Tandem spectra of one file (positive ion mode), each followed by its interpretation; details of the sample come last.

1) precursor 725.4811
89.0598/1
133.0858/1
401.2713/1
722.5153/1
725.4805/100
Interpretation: C38H70NaO11+; most likely C38H70O11 as [M+Na]+. No structure assigned. Class: Benzene and substituted derivatives. Another ion of the same compound would help confirm this. RT = 463 s

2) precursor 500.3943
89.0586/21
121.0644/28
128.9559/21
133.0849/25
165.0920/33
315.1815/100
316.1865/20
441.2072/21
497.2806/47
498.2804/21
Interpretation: Tentative composition C28H54NO6+. This scan alone may not settle the call. RT = 468 s

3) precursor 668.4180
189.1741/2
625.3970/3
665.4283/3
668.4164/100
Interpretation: Tentative composition C36H62NO8S+. This scan alone may not settle the call. RT = 481 s

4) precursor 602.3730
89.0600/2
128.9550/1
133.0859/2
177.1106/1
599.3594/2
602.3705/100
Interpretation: Tentative composition C27H56NO13+. This scan alone may not settle the call. RT = 482 s

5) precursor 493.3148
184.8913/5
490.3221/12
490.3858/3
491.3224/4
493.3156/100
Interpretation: Tentative composition C26H46NaO7+. Another ion of the same compound would help confirm this. RT = 484 s

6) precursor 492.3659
112.0379/6
184.9502/6
292.1869/46 "C15H27NNaO3+"
293.1888/14
422.3339/10
492.3650/100 "C27H51NNaO5+ precursor"
Interpretation: C27H51NNaO5+; most likely C27H51NO5 as [M+Na]+. No structure assigned. Class: Carboxylic acids and derivatives. This scan alone may not settle the call. RT = 511 s

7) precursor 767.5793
195.1399/3
215.1805/2
275.2039/2
339.2695/8
340.2733/3
357.2777/100 "C24H37O2+"
358.2815/29
359.2871/3
713.5424/2
714.5638/3
Interpretation: Likely CC(CCC(=O)O)C1CCC2C3C(O)CC4CC(OC(=O)CCC(C)C5CCC6C7CCC8CC(O)CCC8(C)C7CC(O)C56C)CCC4(C)C3CCC12C or a close isomer (C48H78O7, [M+H]+). Class: Steroids and steroid derivatives. This scan alone may not settle the call. RT = 527 s.
Chance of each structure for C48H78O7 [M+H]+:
CC(CCC(=O)OC1CCC2(C)C(C1)CC(O)C1C2CCC2(C)C(C(C)CCC(=O)O)CCC12)C1CCC2C3C(O)CC4CC(O)CCC4(C)C3CCC12C (0.11)
CC(CCC(=O)O)C1CCC2C3C(O)CC4CC(OC(=O)CCC(C)C5CCC6C7CCC8CC(O)CCC8(C)C7CC(O)C56C)CCC4(C)C3CCC12C (0.03)
CC(CCC(=O)OC1CCC2(C)C(CCC3C2CC(O)C2(C)C(C(C)CCC(=O)O)CCC32)C1)C1CCC2C3CCC4CC(O)CCC4(C)C3CC(O)C12C (0.03)
CC(CCC(=O)OC1CCC2(C)C(CCC3C2CC(O)C2(C)C(C(C)CCC(=O)O)CCC32)C1)C1CCC2C3C(O)CC4CC(O)CCC4(C)C3CCC12C (0.03)
something else (0.80)

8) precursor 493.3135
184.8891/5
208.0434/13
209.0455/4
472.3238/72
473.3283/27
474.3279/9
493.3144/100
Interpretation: Tentative composition C26H46NaO7+. Another ion of the same compound would help confirm this. Some main peaks are unassigned, so the spectrum may be mixed. RT = 527 s

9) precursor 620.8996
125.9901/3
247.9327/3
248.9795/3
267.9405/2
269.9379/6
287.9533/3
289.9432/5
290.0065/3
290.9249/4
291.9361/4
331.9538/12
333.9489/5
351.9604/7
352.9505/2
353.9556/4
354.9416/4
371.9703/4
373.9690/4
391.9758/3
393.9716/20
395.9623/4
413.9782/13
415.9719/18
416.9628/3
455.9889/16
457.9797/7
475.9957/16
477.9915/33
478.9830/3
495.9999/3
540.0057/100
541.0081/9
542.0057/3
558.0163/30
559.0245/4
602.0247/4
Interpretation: Likely inorganic or metal-containing ion. RT = 534 s

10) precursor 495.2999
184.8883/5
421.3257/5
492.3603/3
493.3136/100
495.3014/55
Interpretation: Tentative composition C33H39N2O2+. This scan alone may not settle the call. Some main peaks are unassigned, so the spectrum may be mixed. RT = 541 s

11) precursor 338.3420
69.0700/46 "C5H9+"
81.0709/19
83.0857/100 "C6H11+"
85.1016/23 "C6H13+"
86.0596/14 "C4H8NO+"
93.0694/37 "C7H9+"
95.0848/49 "C7H11+"
96.0888/14
97.0639/45 "C6H9O+"
97.1008/82 "C7H13+"
100.0753/45 "C5H10NO+"
107.0844/47
109.1012/61 "C8H13+"
111.0806/58 "C7H11O+"
111.1162/45 "C8H15+"
114.0909/34 "C6H12NO+"
121.1013/50 "C9H13+"
123.1158/20 "C9H15+"
125.0952/14 "C8H13O+"
128.1081/15
135.1169/65 "C10H15+"
139.1109/12 "C9H15O+"
142.1208/12
149.1322/54 "C11H17+"
153.1269/13 "C10H17O+"
156.1376/14 "C9H18NO+"
163.1476/35 "C12H19+"
167.1423/15 "C11H19O+"
177.1628/16 "C13H21+"
191.1805/19
205.1932/14
296.3288/18
303.3035/20 "C22H39+ (H2O + NH3 lost)"
304.3077/13
321.3154/35 "C22H41O+ (NH3 lost)"
338.3409/56 "C22H44NO+ precursor"
Interpretation: A weak lead: FA 22:1 amide, C22H43NO, [M+H]+. RT = 544 s

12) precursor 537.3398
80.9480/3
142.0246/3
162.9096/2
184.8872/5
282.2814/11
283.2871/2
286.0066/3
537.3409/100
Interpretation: Tentative composition C28H50NaO8+. Another ion of the same compound would help confirm this. RT = 547 s

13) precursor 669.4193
121.1009/2 "C9H13+"
369.3565/2
669.4167/100 "C34H62NaO11+ precursor"
Interpretation: C34H62NaO11+; most likely C34H62O11 as [M+Na]+. No structure assigned. Another ion of the same compound would help confirm this. RT = 550 s

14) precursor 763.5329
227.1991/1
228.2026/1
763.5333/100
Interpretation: The ion is C42H76NaO10+. Another ion of the same compound would help confirm this. RT = 567 s

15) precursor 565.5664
184.8879/2
281.2942/17 "C18H37N2+"
282.2795/100 "C18H36NO+"
283.2808/17
299.3045/21 "C18H39N2O+"
300.3103/5
309.3260/20 "C20H41N2+"
310.3111/89 "C20H40NO+"
311.3139/26
327.3372/19 "C20H43N2O+"
328.3390/4
565.5661/9 "C36H73N2O2+ precursor"
Interpretation: Likely N-[2-(hexadecanoylamino)ethyl]octadecanamide, CCCCCCCCCCCCCCCCCC(=O)NCCNC(=O)CCCCCCCCCCCCCCC or a close isomer (C36H72N2O2, [M+H]+). Class: Fatty Acyls. RT = 569 s.
Chance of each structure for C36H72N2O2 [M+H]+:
N-[2-(hexadecanoylamino)ethyl]octadecanamide, CCCCCCCCCCCCCCCCCC(=O)NCCNC(=O)CCCCCCCCCCCCCCC (0.73)
something else (0.27)

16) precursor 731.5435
181.1236/3
268.2965/3
357.2794/19 "C24H37O2+"
358.2876/4
728.5112/3
731.5409/100 "C42H76NaO8+ precursor"
Interpretation: Tentative composition C42H76NaO8+. RT = 575 s

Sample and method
Source: Homo sapiens
Mass spectrometer: maXis
Preparation in this study: Feces extracted in 50% MeOH with sulfamethazine, diluted 10x, C18 reversed-phase UHPLC on a Bruker maXis Impact QTOF.
Method: C18 RP-UHPLC, Bruker maXis Impact
Clinical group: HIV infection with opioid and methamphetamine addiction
Treatment: no buffer
Material: feces
Extract: 50% methanol
Dataset: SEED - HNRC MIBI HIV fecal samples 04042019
